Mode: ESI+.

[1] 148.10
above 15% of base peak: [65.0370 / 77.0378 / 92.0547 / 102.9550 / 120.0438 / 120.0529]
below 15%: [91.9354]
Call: Likely inorganic or metal-containing ion. This scan alone may not settle the call. Eluted at 5.5 min.

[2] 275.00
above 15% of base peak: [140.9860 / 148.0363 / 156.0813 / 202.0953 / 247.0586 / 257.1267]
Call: Likely inorganic or metal-containing ion. This scan alone may not settle the call. Eluted at 5.5 min.

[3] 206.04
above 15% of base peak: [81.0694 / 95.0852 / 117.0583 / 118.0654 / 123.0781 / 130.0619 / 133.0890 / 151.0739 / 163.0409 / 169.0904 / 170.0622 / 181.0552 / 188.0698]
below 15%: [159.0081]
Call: Small ions: 118.0654 C8H8N+, 81.0694 C6H9+. Eluted at 5.5 min.

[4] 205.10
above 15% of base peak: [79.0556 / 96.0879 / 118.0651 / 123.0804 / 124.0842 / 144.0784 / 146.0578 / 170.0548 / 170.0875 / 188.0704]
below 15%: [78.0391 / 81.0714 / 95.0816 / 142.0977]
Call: Likely inorganic or metal-containing ion. This scan alone may not settle the call. Eluted at 5.5 min.

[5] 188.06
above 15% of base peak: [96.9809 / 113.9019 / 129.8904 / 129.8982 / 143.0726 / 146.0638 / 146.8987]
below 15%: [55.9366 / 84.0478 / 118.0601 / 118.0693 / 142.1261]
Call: Likely inorganic or metal-containing ion. Eluted at 5.4 min.

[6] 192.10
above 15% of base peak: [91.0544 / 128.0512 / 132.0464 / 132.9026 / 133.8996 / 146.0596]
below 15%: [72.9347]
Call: Likely inorganic or metal-containing ion. This scan alone may not settle the call. The spectrum may be mixed. Eluted at 5.5 min.

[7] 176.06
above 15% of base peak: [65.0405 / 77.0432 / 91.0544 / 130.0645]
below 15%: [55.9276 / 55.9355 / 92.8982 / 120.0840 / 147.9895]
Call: Likely inorganic or metal-containing ion. This scan alone may not settle the call. Eluted at 5.5 min.

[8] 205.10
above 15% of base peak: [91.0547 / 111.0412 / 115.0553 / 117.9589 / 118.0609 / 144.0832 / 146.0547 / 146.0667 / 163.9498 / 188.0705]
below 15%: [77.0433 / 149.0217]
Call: Likely inorganic or metal-containing ion. This scan alone may not settle the call. The spectrum may be mixed. Eluted at 5.5 min.

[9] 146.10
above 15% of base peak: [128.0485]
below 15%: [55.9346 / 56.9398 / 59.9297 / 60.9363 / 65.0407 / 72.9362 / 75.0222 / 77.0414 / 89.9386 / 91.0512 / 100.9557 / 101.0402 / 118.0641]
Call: Likely inorganic or metal-containing ion. This scan alone may not settle the call. Eluted at 5.5 min.

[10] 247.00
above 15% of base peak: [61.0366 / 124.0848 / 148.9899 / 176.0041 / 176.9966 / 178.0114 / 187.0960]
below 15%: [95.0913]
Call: Likely inorganic or metal-containing ion. This scan alone may not settle the call. Eluted at 5.5 min.

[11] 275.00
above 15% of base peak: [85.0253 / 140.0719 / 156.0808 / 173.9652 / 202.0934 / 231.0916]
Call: Likely inorganic or metal-containing ion. This scan alone may not settle the call. Eluted at 5.4 min.

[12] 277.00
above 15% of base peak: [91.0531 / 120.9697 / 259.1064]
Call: Likely inorganic or metal-containing ion. This scan alone may not settle the call. Eluted at 5.5 min.

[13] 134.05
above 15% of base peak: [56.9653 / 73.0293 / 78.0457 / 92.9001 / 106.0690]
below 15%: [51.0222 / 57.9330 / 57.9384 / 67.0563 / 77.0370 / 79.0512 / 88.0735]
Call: Likely inorganic or metal-containing ion. This scan alone may not settle the call. Eluted at 5.5 min.

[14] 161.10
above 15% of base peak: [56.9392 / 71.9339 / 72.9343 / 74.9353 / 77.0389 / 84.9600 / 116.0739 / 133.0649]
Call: Likely inorganic or metal-containing ion. This scan alone may not settle the call. Eluted at 5.5 min.

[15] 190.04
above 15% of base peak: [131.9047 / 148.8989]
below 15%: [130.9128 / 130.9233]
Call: Likely inorganic or metal-containing ion. This scan alone may not settle the call. Eluted at 5.4 min.

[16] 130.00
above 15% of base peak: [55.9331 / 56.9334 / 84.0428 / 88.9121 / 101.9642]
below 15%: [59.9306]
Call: Likely inorganic or metal-containing ion. Eluted at 5.5 min.

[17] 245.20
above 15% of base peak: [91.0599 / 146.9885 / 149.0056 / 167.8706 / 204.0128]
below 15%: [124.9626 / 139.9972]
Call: Likely inorganic or metal-containing ion. This scan alone may not settle the call. Eluted at 5.5 min.

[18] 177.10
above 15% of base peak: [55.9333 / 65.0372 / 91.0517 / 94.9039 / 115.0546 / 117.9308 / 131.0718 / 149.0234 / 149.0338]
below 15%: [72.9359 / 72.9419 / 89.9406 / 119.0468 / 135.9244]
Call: Likely inorganic or metal-containing ion. This scan alone may not settle the call. Eluted at 5.5 min.

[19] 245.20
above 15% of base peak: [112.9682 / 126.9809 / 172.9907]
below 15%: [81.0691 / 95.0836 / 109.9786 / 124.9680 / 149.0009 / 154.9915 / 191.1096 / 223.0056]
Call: Likely inorganic or metal-containing ion. This scan alone may not settle the call. Eluted at 5.5 min.

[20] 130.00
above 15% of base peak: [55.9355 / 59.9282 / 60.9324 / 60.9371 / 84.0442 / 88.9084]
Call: Likely inorganic or metal-containing ion. Eluted at 5.5 min.

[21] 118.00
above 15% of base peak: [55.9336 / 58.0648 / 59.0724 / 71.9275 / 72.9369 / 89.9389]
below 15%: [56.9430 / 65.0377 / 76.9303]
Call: Likely inorganic or metal-containing ion. Eluted at 5.5 min.

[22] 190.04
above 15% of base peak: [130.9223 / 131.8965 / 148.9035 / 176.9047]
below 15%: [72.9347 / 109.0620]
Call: Likely inorganic or metal-containing ion. This scan alone may not settle the call. Eluted at 5.5 min.

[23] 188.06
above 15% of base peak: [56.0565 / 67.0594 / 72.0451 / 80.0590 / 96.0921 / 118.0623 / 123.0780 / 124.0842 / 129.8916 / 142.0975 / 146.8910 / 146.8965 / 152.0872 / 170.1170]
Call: Likely inorganic or metal-containing ion. This scan alone may not settle the call. Eluted at 5.5 min.

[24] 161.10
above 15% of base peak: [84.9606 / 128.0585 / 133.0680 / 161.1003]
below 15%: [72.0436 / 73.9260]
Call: Likely inorganic or metal-containing ion. This scan alone may not settle the call. Eluted at 5.5 min.

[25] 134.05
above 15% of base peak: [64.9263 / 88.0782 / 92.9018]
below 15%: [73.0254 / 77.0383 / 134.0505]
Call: Likely inorganic or metal-containing ion. This scan alone may not settle the call. Eluted at 5.5 min.

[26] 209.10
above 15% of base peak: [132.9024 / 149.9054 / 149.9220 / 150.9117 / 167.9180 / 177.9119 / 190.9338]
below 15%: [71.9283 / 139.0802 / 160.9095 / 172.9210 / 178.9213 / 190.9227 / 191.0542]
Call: Likely inorganic or metal-containing ion. Eluted at 5.5 min.

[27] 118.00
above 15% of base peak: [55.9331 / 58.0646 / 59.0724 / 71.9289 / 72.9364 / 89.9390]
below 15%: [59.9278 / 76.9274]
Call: Likely inorganic or metal-containing ion. Eluted at 5.5 min.

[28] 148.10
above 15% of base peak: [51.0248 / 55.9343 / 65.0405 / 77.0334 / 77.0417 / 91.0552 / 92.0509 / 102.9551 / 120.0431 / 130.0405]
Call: Likely inorganic or metal-containing ion. This scan alone may not settle the call. Eluted at 5.5 min.

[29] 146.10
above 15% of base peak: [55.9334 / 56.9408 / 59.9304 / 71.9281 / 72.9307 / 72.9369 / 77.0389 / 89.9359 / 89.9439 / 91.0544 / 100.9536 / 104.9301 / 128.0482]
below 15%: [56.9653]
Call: Likely inorganic or metal-containing ion. Eluted at 5.5 min.

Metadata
Organism: Mus musculus
Mass spectrometer: ABI Sciex 5600 TripleTOF
Run details: genotype: Ahr knockout (Ahr-/-); material: serum; treatment: none (chow diet); chromatography: Reversed phase; ACQUITY UPLC BEH C18 (100 x 2.1mm,1.7um)
Project: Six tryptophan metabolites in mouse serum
